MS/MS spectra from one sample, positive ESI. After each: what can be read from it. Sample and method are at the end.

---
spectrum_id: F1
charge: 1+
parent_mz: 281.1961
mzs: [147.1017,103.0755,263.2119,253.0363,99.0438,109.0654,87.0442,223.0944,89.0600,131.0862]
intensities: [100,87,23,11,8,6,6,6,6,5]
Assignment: Ion C13H29O6+, likely [M+H]+ of C13H28O6; structure open. Class: Organooxygen compounds. RT 4.8 min.
Fragment ions: 87.0442 C4H7O2+ | 89.0600 C4H9O2+ | 99.0438 C5H7O2+ | 103.0755 C5H11O2+ | 109.0654 C7H9O+ | 131.0862 C10H11+ | 147.1017 C7H15O3+

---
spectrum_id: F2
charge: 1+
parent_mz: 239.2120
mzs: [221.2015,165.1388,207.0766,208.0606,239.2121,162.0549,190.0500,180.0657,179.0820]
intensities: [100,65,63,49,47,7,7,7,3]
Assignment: Ion formula probably C14H27N2O+. RT 4.7 min.
Fragment ions: 165.1388 C10H17N2+ (loss of C4H10O) | 221.2015 C14H25N2+ (loss of H2O) | 239.2121 C14H27N2O+ (precursor)

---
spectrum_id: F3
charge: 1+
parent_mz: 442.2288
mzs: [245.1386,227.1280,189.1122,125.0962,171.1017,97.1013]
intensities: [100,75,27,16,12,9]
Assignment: Tentatively the lipid MGMG 9:1;O2 (C18H32O11, [M+NH4]+). RT 4.8 min.
Fragment ions: 97.1013 C7H13+ | 125.0962 C8H13O+ | 171.1017 C9H15O3+ | 189.1122 C9H17O4+ | 227.1280 C12H19O4+ | 245.1386 C12H21O5+

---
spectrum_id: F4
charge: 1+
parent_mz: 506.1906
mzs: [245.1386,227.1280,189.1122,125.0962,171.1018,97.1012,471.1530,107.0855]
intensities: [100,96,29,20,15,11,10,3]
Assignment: Tentatively the lipid SQMG 9:1;O2 (C18H32O13S, [M+NH4]+). RT 4.8 min.
Fragment ions: 97.1012 C7H13+ | 125.0962 C8H13O+ | 171.1018 C9H15O3+ | 189.1122 C9H17O4+ | 227.1280 C12H19O4+ | 245.1386 C12H21O5+ | 471.1530 C18H31O12S+ (loss of H2O + NH3)

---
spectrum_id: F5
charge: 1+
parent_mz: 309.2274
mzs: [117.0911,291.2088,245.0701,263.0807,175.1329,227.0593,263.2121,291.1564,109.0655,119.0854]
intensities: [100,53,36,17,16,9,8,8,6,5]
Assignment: Low-mass fragments fit 117.0911 C6H13O2+, 109.0655 C7H9O+. RT 5.6 min.

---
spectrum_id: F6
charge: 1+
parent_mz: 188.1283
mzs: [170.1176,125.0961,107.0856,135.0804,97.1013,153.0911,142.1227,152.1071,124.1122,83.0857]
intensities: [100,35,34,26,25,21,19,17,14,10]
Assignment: [M+H]+ of C9H17NO3; best candidate, uncertain: 9-amino-9-oxononanoic acid, NC(=O)CCCCCCCC(=O)O. Class: Fatty Acyls. RT 4.5 min.
Structure candidates for C9H17NO3 [M+H]+, most likely first: 9-amino-9-oxononanoic acid, NC(=O)CCCCCCCC(=O)O 53% | 8-amino-7-oxononanoic acid, CC(N)C(=O)CCCCCC(=O)O 7% | 8-amino-2-methyl-8-oxooctanoic acid, CC(CCCCCC(N)=O)C(=O)O 5% | other 35%
Fragment ions: 83.0857 C6H11+ | 97.1013 C7H13+ (loss of C2H5NO3) | 107.0856 C8H11+ (loss of CH7NO3) | 124.1122 C8H14N+ (loss of CH2O2 + H2O) | 125.0961 C8H13O+ (loss of CH5NO2) | 135.0804 C9H11O+ (loss of 2 H2O + NH3) | 142.1227 C8H16NO+ (loss of CH2O2) | 152.1071 C9H14NO+ (loss of 2 H2O) | 153.0911 C9H13O2+ (loss of H2O + NH3) | 170.1176 C9H16NO2+ (loss of H2O)

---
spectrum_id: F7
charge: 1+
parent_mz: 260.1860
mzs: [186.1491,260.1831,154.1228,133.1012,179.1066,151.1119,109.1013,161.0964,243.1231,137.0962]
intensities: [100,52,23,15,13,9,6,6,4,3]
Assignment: Ranked ion formulas (unconfirmed): C13H26NO4+ (score 0.71, explains 85%). Assuming C13H26NO4+: fragment formulas: 186.1491 C10H20NO2+, 179.1066 C11H15O2+, 161.0964 C11H13O+, 154.1228 C9H16NO+, 151.1119 C10H15O+, 133.1012 C10H13+, 109.1013 C8H13+. RT 4.9 min.

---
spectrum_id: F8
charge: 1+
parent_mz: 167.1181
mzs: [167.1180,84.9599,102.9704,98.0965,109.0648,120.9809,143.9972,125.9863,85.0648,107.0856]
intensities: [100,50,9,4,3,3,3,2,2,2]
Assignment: Ion formula probably C9H15N2O+. RT 4.6 min.

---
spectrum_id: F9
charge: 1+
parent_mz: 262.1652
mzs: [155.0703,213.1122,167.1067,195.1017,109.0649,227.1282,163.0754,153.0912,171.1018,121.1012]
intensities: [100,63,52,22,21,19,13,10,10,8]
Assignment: Ion C12H24NO5+, likely [M+NH4]+ of C12H20O5; structure open. RT 6.6 min.
Fragment ions: 109.0649 C7H9O+ | 153.0912 C9H13O2+ | 163.0754 C10H11O2+ (loss of C2H13NO3) | 167.1067 C10H15O2+ (loss of C2H9NO3) | 171.1018 C9H15O3+ (loss of C3H9NO2) | 195.1017 C11H15O3+ (loss of CH9NO2) | 213.1122 C11H17O4+ (loss of CH7NO) | 227.1282 C12H19O4+ (loss of H2O + NH3)

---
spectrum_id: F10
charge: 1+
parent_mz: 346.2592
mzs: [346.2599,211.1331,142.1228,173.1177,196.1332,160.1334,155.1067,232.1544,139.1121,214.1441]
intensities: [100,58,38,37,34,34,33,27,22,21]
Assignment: Ion C18H36NO5+, likely [M+H]+ of C18H35NO5; structure open. RT 5.5 min.
Fragment ions: 139.1121 C9H15O+ | 142.1228 C8H16NO+ | 155.1067 C9H15O2+ | 160.1334 C8H18NO2+ | 173.1177 C9H17O3+ | 214.1441 C11H20NO3+ | 232.1544 C11H22NO4+ | 346.2599 C18H36NO5+ (precursor)

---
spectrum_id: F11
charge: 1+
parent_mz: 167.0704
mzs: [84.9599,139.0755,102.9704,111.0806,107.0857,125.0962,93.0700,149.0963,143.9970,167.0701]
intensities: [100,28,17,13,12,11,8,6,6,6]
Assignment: Ion formula C9H11O3+; adduct and structure open. Much of the strong signal is not assigned to this ion. RT 6.4 min.

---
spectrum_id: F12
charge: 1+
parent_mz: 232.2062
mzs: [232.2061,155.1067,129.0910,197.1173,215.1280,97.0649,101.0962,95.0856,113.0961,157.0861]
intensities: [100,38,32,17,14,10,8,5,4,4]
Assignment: Low-mass fragments fit 95.0856 C7H11+. RT 6.3 min.

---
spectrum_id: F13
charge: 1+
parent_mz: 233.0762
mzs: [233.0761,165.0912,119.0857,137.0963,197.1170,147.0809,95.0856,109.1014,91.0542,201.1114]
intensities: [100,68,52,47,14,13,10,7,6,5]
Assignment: Ranked ion formulas (unconfirmed): C10H18O2PS+ (score 0.20, explains 77%). Low-mass fragments fit 119.0857 C9H11+, 91.0542 C7H7+. RT 5.6 min.

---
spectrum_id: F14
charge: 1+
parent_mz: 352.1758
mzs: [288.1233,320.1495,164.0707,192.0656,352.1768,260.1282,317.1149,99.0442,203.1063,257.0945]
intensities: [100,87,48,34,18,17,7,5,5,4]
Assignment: Ion C18H26NO6+, likely [M+H]+ of C18H25NO6; structure open. RT 6.8 min.
Fragment ions: 99.0442 C5H7O2+ | 164.0707 C9H10NO2+ | 192.0656 C10H10NO3+ | 203.1063 C13H15O2+ | 260.1282 C15H18NO3+ (loss of C3H8O3) | 288.1233 C16H18NO4+ (loss of C2H8O2) | 320.1495 C17H22NO5+ (loss of CH4O) | 352.1768 C18H26NO6+ (precursor)

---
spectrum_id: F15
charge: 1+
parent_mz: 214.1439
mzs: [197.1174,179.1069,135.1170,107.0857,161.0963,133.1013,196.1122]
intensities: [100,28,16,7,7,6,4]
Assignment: Likely Loliolide, CC1(C)CC(O)CC2(C)OC(=O)C=C12 (C11H16O3, [M+NH4]+). RT 4.9 min.
Structure candidates for C11H16O3 [M+NH4]+, most likely first: Loliolide, CC1(C)CC(O)CC2(C)OC(=O)C=C12 77% | 8-hydroxy-5,5-dimethyl-4-oxatricyclo[5.2.1.02,6]decan-3-one, CC1(C)OC(=O)C2C3CC(O)C(C3)C21 7% | other 16%
Fragment ions: 107.0857 C8H11+ | 133.1013 C10H13+ (loss of CH7NO3) | 135.1170 C10H15+ (loss of CH5NO3) | 161.0963 C11H13O+ (loss of 2 H2O + NH3) | 179.1069 C11H15O2+ (loss of H2O + NH3) | 197.1174 C11H17O3+ (loss of NH3)

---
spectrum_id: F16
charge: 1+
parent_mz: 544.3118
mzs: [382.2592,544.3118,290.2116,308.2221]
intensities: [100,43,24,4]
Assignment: Ion formula probably C27H46NO10+. RT 5.3 min.
Fragment ions: 290.2116 C18H28NO2+ | 308.2221 C18H30NO3+ | 382.2592 C21H36NO5+ | 544.3118 C27H46NO10+ (precursor)

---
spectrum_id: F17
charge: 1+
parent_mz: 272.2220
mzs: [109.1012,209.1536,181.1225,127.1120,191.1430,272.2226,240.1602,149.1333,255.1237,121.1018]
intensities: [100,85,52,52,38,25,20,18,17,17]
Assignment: Ion C15H30NO3+, likely [M+NH4]+ of C15H26O3; structure open. RT 6.7 min.
Fragment ions: 109.1012 C8H13+ | 127.1120 C8H15O+ | 149.1333 C11H17+ | 191.1430 C13H19O+ (loss of C2H11NO2) | 209.1536 C13H21O2+ (loss of C2H9NO) | 272.2226 C15H30NO3+ (precursor)

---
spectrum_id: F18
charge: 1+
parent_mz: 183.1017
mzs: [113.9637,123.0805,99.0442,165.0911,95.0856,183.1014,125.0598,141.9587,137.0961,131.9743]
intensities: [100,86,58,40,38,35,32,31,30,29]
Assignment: Ion C10H15O3+, likely [M+H]+ of C10H14O3; structure open. RT 5.5 min.
Fragment ions: 95.0856 C7H11+ (loss of C3H4O3) | 99.0442 C5H7O2+ (loss of C5H8O) | 123.0805 C8H11O+ (loss of C2H4O2) | 125.0598 C7H9O2+ (loss of C3H6O) | 137.0961 C9H13O+ (loss of CH2O2) | 165.0911 C10H13O2+ (loss of H2O) | 183.1014 C10H15O3+ (precursor)

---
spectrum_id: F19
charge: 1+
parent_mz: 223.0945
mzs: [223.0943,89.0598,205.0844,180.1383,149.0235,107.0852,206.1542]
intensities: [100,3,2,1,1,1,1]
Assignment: Ion formula probably C10H16NaO4+. RT 3.6 min.
Fragment ions: 89.0598 C4H9O2+ | 107.0852 C8H11+ | 205.0844 C10H14NaO3+ (loss of H2O) | 223.0943 C10H16NaO4+ (precursor)

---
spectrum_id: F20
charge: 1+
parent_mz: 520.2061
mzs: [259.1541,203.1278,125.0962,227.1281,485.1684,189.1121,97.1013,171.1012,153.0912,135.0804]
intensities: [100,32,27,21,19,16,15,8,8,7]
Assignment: Ion C19H38NO13S+, likely [M+NH4]+ of C19H34O13S; structure open. Class: Glycerolipids. RT 6.0 min.
Structure candidates for C19H34O13S [M+NH4]+, most likely first: COC(=O)CCCCCCCC(=O)OCC(O)COC1OC(CS(=O)(=O)O)C(O)C(O)C1O (in silico) 15% | COC(=O)CCCCCCCC(=O)OCC(CO)OC1OC(CS(=O)(=O)O)C(O)C(O)C1O (in silico) 3% | other 82%
Fragment ions: 97.1013 C7H13+ | 125.0962 C8H13O+ | 135.0804 C9H11O+ | 153.0912 C9H13O2+ | 171.1012 C9H15O3+ | 189.1121 C9H17O4+ | 203.1278 C10H19O4+ | 227.1281 C12H19O4+ | 259.1541 C13H23O5+ | 485.1684 C19H33O12S+ (loss of H2O + NH3)

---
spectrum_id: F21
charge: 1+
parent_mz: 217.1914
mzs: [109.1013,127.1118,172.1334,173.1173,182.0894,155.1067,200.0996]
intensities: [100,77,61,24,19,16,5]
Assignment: Ion formula probably C11H25N2O2+. RT 4.2 min.
Fragment ions: 109.1013 C8H13+ | 127.1118 C8H15O+ (loss of C3H10N2O) | 172.1334 C9H18NO2+ (loss of C2H7N)

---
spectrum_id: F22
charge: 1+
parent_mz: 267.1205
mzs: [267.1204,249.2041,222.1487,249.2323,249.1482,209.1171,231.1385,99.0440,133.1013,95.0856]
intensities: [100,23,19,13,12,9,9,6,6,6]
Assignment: Ion formula probably C12H20NaO5+. Another ion of the same compound would help confirm this. RT 6.0 min.

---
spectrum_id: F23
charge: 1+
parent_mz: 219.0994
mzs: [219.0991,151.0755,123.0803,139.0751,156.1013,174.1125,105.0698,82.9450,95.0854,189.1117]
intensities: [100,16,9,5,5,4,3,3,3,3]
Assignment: Likely Loliolide, CC1(C)CC(O)CC2(C)OC(=O)C=C12 (C11H16O3, [M+Na]+). Class: Benzofurans. Another ion of the same compound would help confirm this. RT 4.9 min.
Fragment ions: 95.0854 C7H11+ | 105.0698 C8H9+ | 123.0803 C8H11O+ (loss of C3H5NaO2) | 139.0751 C8H11O2+ (loss of C3H5NaO) | 151.0755 C9H11O2+ (loss of C2H5NaO) | 219.0991 C11H16NaO3+ (precursor)

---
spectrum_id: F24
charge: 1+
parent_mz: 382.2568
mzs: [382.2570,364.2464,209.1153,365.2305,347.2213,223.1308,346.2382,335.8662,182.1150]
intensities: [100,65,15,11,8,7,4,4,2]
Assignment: Ion formula probably C19H37NNaO5+. RT 6.3 min.
Fragment ions: 209.1153 C10H18NaO3+ | 223.1308 C11H20NaO3+ | 364.2464 C19H35NNaO4+ (loss of H2O) | 365.2305 C19H34NaO5+ (loss of NH3) | 382.2570 C19H37NNaO5+ (precursor)

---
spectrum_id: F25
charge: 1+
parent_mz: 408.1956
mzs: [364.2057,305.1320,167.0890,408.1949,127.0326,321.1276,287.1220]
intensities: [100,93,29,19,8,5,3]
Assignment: Ion formula probably C20H30N3O4S+. RT 4.1 min.
Fragment ions: 127.0326 C5H7N2S+ | 167.0890 C10H15S+ | 305.1320 C16H21N2O2S+ | 321.1276 C16H21N2O3S+ (loss of C4H9NO) | 364.2057 C19H30N3O2S+ (loss of CO2) | 408.1949 C20H30N3O4S+ (precursor)

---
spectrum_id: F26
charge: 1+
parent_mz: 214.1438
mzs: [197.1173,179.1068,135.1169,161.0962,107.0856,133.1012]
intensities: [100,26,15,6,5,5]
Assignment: Likely Loliolide, CC1(C)CC(O)CC2(C)OC(=O)C=C12 (C11H16O3, [M+NH4]+). RT 5.2 min.
Structure candidates for C11H16O3 [M+NH4]+, most likely first: Loliolide, CC1(C)CC(O)CC2(C)OC(=O)C=C12 77% | 8-hydroxy-5,5-dimethyl-4-oxatricyclo[5.2.1.02,6]decan-3-one, CC1(C)OC(=O)C2C3CC(O)C(C3)C21 7% | other 16%
Fragment ions: 107.0856 C8H11+ | 133.1012 C10H13+ (loss of CH7NO3) | 135.1169 C10H15+ (loss of CH5NO3) | 161.0962 C11H13O+ (loss of 2 H2O + NH3) | 179.1068 C11H15O2+ (loss of H2O + NH3) | 197.1173 C11H17O3+ (loss of NH3)

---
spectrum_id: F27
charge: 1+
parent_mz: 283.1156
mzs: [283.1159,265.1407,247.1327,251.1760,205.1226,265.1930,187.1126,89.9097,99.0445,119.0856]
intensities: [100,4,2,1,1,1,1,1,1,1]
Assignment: Ion formula probably C12H20NaO6+. Another ion of the same compound would help confirm this. RT 4.3 min.

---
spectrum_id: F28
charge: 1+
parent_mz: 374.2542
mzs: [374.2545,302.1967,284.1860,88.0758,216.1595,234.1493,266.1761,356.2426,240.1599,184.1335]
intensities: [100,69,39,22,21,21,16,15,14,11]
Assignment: Ion C19H36NO6+, likely [M+H]+ of C19H35NO6; structure open. RT 4.7 min.
Fragment ions: 88.0758 C4H10NO+ | 184.1335 C10H18NO2+ | 216.1595 C11H22NO3+ | 240.1599 C13H22NO3+ | 284.1860 C15H26NO4+ (loss of C4H10O2) | 302.1967 C15H28NO5+ (loss of C4H8O) | 356.2426 C19H34NO5+ (loss of H2O) | 374.2545 C19H36NO6+ (precursor)

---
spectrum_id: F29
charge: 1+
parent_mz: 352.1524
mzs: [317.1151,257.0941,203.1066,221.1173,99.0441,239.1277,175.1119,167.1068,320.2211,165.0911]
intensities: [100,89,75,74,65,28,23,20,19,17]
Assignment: Ion formula probably C15H27ClNO6+. RT 6.9 min.
Fragment ions: 99.0441 C5H7O2+ | 165.0911 C10H13O2+ | 167.1068 C10H15O2+ | 175.1119 C12H15O+ | 203.1066 C13H15O2+ | 221.1173 C13H17O3+ | 239.1277 C13H19O4+ | 257.0941 C13H18ClO3+ (loss of C2H9NO3) | 317.1151 C15H22ClO5+ (loss of H2O + NH3)

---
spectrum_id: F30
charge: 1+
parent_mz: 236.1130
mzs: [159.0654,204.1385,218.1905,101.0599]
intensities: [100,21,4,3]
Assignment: [M+NH4]+ of C9H14O6; best candidate, uncertain: triacetin, CC(=O)OCC(COC(C)=O)OC(C)=O. RT 5.3 min.
Structure candidates for C9H14O6 [M+NH4]+, most likely first: triacetin, CC(=O)OCC(COC(C)=O)OC(C)=O 70% | 1,1-diacetyloxypropan-2-yl acetate, CC(=O)OC(C)C(OC(C)=O)OC(C)=O 10% | (5-acetyloxy-1,4-dioxan-2-yl)methyl acetate, CC(=O)OCC1COC(OC(C)=O)CO1 5% | other 15%
Fragment ions: 159.0654 C7H11O4+ (loss of C2H7NO2)

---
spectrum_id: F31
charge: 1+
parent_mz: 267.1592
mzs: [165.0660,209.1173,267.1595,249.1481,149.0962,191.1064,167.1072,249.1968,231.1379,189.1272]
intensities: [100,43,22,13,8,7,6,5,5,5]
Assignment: Ion C15H23O4+, likely [M+H]+ of C15H22O4; structure open. Much of the strong signal is not assigned to this ion. RT 5.4 min.

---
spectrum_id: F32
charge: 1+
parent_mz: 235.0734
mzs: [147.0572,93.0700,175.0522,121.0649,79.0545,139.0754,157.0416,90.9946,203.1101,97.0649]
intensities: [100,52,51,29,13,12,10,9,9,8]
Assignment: Ion formula probably C10H16ClO4+. RT 6.5 min.
Fragment ions: 79.0545 C6H7+ | 90.9946 C3H4ClO+ | 93.0700 C7H9+ | 97.0649 C6H9O+ | 121.0649 C8H9O+ | 139.0754 C8H11O2+ (loss of C2H5ClO2) | 147.0572 C7H12ClO+ (loss of C3H4O3) | 157.0416 C8H10ClO+ (loss of C2H6O3) | 175.0522 C8H12ClO2+ (loss of C2H4O2)

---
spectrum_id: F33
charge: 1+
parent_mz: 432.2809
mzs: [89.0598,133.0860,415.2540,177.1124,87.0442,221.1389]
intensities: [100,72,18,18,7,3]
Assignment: Likely Nonaethylene glycol, OCCOCCOCCOCCOCCOCCOCCOCCOCCO (C18H38O10, [M+NH4]+). Class: Organooxygen compounds. RT 4.2 min.
Structure candidates for C18H38O10 [M+NH4]+, most likely first: Nonaethylene glycol, OCCOCCOCCOCCOCCOCCOCCOCCOCCO 88% | other 12%
Fragment ions: 87.0442 C4H7O2+ | 89.0598 C4H9O2+ | 133.0860 C6H13O3+ | 177.1124 C8H17O4+ | 415.2540 C18H39O10+ (loss of NH3)

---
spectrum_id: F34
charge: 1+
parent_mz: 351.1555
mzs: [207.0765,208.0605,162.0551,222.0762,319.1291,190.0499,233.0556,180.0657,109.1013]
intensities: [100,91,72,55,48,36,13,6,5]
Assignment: Ion formula probably C17H23N2O6+. RT 6.9 min.
Fragment ions: 109.1013 C8H13+ | 162.0551 C9H8NO2+ | 180.0657 C9H10NO3+ | 190.0499 C10H8NO3+ | 207.0765 C10H11N2O3+ | 208.0605 C10H10NO4+ | 222.0762 C11H12NO4+ | 233.0556 C11H9N2O4+ | 319.1291 C16H19N2O5+ (loss of CH4O)

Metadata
Acquired on: Q Exactive
Preparation in this study: Dissolved organic matter, solid-phase extracted (PPL); LC-MS/MS on Q Exactive, positive mode.
Method: Q Exactive, positive mode, MS2
Material: dissolved organic matter
Dataset: DOM Interlab-LCMS Lab1
Accession: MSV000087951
